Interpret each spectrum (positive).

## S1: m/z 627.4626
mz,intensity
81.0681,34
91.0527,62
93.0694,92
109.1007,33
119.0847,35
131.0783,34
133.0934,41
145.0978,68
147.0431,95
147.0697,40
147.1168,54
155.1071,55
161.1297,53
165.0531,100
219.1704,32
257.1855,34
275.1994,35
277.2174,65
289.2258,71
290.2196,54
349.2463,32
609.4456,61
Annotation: Low-mass fragments fit 155.1071 C9H15O2+, 119.0847 C9H11+, 109.1007 C8H13+, 93.0694 C7H9+. Retention 775 s.

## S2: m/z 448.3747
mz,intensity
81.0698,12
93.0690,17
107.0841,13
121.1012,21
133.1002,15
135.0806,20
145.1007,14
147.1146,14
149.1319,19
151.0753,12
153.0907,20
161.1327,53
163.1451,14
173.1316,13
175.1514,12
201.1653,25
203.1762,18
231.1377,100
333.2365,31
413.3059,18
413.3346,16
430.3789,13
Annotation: Ion formula probably C28H50NO3+. Retention 778 s.
Ranked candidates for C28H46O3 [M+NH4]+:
C=C1C(=CC=C2CCCC3(C)C2CCC3C(C)CCCCC(C)(C)O)CC(O)CC1O 0.06
C=C1C(=CC=C2CCCC3(C)C2CCC3C(C)CCCC(C)(C)O)CC(O)CC1CO 0.06
C=C1C(=CC=C2CCCC3(C)C2CCC3C(C)CCCC(C)(O)CC)CC(O)CC1O 0.03
other 0.85
Peak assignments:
231.1377 C15H19O2+
173.1316 C13H17+
153.0907 C9H13O2+
151.0753 C9H11O2+
149.1319 C11H17+
135.0806 C9H11O+
93.0690 C7H9+
81.0698 C6H9+

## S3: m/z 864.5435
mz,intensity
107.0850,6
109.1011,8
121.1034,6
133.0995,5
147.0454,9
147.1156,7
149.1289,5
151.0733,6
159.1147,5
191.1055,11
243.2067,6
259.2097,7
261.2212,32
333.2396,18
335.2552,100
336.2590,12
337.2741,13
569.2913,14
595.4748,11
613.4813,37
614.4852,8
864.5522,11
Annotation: Low-mass fragments fit 109.1011 C8H13+, 107.0850 C8H11+. Retention 779 s.

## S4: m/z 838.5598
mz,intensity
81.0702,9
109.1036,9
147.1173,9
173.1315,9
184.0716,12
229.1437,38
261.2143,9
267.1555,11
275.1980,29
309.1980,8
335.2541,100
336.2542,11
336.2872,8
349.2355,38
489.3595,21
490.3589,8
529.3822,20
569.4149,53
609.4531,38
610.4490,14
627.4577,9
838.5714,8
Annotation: Low-mass fragments fit 173.1315 C13H17+, 81.0702 C6H9+. Retention 781 s.

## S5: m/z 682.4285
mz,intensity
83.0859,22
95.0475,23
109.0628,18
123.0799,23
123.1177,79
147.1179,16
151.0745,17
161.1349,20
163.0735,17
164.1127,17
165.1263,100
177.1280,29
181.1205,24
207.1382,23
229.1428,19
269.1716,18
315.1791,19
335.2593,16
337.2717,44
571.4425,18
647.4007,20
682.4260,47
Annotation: Low-mass fragments fit 83.0859 C6H11+. Retention 781 s.

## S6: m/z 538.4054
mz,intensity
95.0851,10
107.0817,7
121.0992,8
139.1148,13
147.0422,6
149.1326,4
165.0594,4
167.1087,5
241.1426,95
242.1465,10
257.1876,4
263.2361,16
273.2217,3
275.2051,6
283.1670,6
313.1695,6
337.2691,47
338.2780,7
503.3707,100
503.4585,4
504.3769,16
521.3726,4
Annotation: Ion formula probably C31H56NO6+. Retention 782 s.
Peak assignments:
503.3707 C31H51O5+ loss of H2O + NH3
283.1670 C19H23O2+
263.2361 C18H31O+
241.1426 C13H21O4+
95.0851 C7H11+

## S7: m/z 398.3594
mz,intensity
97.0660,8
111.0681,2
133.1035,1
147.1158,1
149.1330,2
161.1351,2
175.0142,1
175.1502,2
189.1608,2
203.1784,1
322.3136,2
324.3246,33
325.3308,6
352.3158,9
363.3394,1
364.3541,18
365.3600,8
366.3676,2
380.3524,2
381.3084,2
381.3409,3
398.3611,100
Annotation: Ion formula probably C22H49NNaO3+. Another ion of the same compound would help confirm this. Retention 783 s.
Peak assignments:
398.3611 C22H49NNaO3+ (precursor)
352.3158 C20H43NNaO2+ loss of C2H6O
324.3246 C21H42NO+ loss of CH7NaO2
149.1330 C11H17+

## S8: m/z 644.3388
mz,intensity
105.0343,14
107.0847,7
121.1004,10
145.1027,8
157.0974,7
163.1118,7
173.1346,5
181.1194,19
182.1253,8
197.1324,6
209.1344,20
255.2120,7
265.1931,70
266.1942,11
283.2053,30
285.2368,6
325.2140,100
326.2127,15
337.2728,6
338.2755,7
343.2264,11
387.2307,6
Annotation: C35H50NO10+; most likely C35H46O10 as [M+NH4]+. No structure assigned. Retention 784 s.
Peak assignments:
387.2307 C27H31O2+
343.2264 C22H31O3+
337.2728 C21H37O3+
325.2140 C22H29O2+
283.2053 C20H27O+
265.1931 C20H25+
197.1324 C15H17+
163.1118 C11H15O+
107.0847 C8H11+

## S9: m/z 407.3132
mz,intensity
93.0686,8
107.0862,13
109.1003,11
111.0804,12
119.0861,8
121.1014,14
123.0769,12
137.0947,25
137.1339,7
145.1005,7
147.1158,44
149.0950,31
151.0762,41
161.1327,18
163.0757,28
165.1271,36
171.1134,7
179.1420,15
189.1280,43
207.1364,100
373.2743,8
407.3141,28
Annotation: C25H43O4+; most likely C25H42O4 as [M+H]+. No structure assigned. Retention 785 s.
Ranked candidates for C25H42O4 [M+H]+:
CCCCCCCCCCCC(=O)OC1CC(C)(C)C2(C=CC(C)=O)OC2(C)C1 (in silico) 0.15
other 0.85
Peak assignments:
407.3141 C25H43O4+ (precursor)
373.2743 C24H37O3+ loss of CH6O
207.1364 C13H19O2+
189.1280 C13H17O+
179.1420 C12H19O+
165.1271 C11H17O+
163.0757 C10H11O2+
149.0950 C10H13O+
137.0947 C9H13O+
119.0861 C9H11+
111.0804 C7H11O+
109.1003 C8H13+
107.0862 C8H11+
93.0686 C7H9+

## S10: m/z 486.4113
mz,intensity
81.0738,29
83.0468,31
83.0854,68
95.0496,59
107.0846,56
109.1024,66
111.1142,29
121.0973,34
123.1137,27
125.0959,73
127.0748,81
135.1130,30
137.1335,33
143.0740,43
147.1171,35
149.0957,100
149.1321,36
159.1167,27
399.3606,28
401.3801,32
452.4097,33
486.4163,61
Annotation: Low-mass fragments fit 149.1321 C11H17+, 107.0846 C8H11+, 95.0496 C6H7O+, 83.0854 C6H11+. Tentative formulas, best first: C28H56NO5+ (score 0.38, explains 60%). Retention 787 s.

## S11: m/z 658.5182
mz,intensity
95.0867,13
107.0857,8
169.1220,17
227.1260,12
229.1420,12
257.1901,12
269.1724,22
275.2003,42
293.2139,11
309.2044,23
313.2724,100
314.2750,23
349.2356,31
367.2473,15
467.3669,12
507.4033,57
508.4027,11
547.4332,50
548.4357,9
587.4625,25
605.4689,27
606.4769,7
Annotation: Low-mass fragments fit 107.0857 C8H11+. Retention 788 s.

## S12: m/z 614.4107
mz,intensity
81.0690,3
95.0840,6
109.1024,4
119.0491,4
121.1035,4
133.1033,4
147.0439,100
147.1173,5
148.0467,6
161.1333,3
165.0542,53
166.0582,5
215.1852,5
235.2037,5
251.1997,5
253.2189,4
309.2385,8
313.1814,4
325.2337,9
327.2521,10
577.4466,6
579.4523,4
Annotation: Ion formula probably C35H56N3O6+. Retention 791 s.
Peak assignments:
327.2521 C19H35O4+
325.2337 C14H33N2O6+
309.2385 C14H33N2O5+
251.1997 C16H27O2+
165.0542 C9H9O3+
147.0439 C9H7O2+
119.0491 C8H7O+

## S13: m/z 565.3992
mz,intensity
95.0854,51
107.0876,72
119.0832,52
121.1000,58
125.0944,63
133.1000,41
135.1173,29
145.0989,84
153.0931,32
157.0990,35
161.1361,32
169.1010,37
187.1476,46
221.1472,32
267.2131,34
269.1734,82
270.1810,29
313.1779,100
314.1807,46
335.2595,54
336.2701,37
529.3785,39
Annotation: Ion formula probably C40H53O2+. Much of the strong signal is not assigned to this ion. Retention 793 s.

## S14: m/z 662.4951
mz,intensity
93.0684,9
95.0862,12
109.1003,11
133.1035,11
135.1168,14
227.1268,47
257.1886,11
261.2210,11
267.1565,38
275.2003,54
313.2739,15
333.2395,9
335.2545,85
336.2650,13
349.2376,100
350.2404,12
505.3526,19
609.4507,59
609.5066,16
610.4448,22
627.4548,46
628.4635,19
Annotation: Ion formula probably C39H68NO7+. Retention 794 s.
Peak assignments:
610.4448 C38H60NO5+ loss of CH8O2
609.4507 C39H61O5+ loss of 2 H2O + NH3
505.3526 C30H49O6+
349.2376 C21H33O4+
336.2650 C21H36O3+•
333.2395 C21H33O3+
313.2739 C19H37O3+
275.2003 C18H27O2+
261.2210 C18H29O+
257.1886 C18H25O+
227.1268 C12H19O4+
109.1003 C8H13+
95.0862 C7H11+

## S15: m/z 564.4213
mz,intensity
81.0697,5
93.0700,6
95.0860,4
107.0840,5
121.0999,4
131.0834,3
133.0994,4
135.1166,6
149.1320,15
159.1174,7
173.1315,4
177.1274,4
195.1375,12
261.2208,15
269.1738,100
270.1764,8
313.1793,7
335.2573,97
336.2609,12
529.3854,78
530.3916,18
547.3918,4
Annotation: Ion formula probably C33H58NO6+. Retention 796 s.
Peak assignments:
529.3854 C33H53O5+ loss of H2O + NH3
335.2573 C21H35O3+
269.1738 C15H25O4+
261.2208 C18H29O+
195.1375 C12H19O2+
177.1274 C12H17O+
149.1320 C11H17+
93.0700 C7H9+
81.0697 C6H9+

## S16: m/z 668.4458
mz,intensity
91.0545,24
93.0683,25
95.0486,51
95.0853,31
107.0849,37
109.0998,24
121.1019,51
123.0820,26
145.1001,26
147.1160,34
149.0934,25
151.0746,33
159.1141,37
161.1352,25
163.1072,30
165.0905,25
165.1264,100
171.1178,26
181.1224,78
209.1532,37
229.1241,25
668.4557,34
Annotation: Low-mass fragments fit 163.1072 C6H15N2O3+, 107.0849 C8H11+, 95.0853 C7H11+, 91.0545 C7H7+. Retention 799 s.

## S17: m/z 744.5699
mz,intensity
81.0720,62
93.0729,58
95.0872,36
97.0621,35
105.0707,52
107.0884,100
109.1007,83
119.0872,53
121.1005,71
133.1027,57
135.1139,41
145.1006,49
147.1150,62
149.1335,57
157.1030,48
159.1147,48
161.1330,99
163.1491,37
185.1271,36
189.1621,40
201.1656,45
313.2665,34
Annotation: Low-mass fragments fit 109.1007 C8H13+. Retention 802 s.

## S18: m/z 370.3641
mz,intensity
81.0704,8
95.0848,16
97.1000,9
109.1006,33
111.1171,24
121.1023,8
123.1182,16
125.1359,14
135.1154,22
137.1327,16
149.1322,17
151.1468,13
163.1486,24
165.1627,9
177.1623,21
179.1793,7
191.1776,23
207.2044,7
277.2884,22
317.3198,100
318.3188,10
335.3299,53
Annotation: Ion formula probably C23H48NO2+. Retention 803 s.
Peak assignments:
335.3299 C23H43O+ loss of H2O + NH3
317.3198 C23H41+ loss of 2 H2O + NH3
277.2884 C20H37+ loss of C3H11NO2
179.1793 C13H23+
177.1623 C13H21+
165.1627 C12H21+
163.1486 C12H19+
151.1468 C11H19+
149.1322 C11H17+
137.1327 C10H17+
111.1171 C8H15+
109.1006 C8H13+
97.1000 C7H13+
95.0848 C7H11+
81.0704 C6H9+

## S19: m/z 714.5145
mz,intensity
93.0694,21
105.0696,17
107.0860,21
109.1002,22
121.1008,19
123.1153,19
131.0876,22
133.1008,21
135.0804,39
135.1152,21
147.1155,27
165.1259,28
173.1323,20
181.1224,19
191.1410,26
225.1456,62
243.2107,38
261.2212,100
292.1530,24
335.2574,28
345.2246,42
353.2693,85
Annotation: Low-mass fragments fit 173.1323 C13H17+, 135.0804 C9H11O+, 109.1002 C8H13+, 107.0860 C8H11+, 105.0696 C8H9+, 93.0694 C7H9+. Retention 805 s.

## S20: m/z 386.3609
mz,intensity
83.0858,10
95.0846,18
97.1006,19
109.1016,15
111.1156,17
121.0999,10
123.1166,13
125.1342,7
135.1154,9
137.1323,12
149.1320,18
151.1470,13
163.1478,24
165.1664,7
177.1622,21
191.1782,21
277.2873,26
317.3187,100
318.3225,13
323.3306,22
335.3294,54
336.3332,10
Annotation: Ion formula probably C23H48NO3+. Retention 808 s.
Peak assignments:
323.3306 C22H43O+ loss of CH5NO2
277.2873 C20H37+
191.1782 C14H23+
177.1622 C13H21+
163.1478 C12H19+
151.1470 C11H19+
149.1320 C11H17+
137.1323 C10H17+
123.1166 C9H15+
111.1156 C8H15+
109.1016 C8H13+
97.1006 C7H13+
95.0846 C7H11+
83.0858 C6H11+

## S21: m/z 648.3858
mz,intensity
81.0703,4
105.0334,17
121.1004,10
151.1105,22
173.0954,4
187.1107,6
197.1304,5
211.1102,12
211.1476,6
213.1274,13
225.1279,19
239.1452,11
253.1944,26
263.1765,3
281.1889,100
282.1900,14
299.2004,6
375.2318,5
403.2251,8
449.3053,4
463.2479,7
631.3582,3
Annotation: Tentative formulas, best first: C39H54NO7+ (score 0.39, explains 92%). Retention 810 s.

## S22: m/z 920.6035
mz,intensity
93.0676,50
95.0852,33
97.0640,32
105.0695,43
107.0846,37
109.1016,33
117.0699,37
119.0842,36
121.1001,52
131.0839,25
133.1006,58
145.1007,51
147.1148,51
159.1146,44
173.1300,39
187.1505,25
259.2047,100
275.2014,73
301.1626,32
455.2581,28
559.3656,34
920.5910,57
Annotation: Low-mass fragments fit 117.0699 C9H9+, 109.1016 C8H13+, 107.0846 C8H11+, 105.0695 C8H9+, 95.0852 C7H11+. Retention 810 s.

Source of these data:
Source given for the study: eudicotyledons
MS platform: Maxis II q-TOF
Preparation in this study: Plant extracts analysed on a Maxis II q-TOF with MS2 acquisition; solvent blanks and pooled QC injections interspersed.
Data set: Various plant parts
Repository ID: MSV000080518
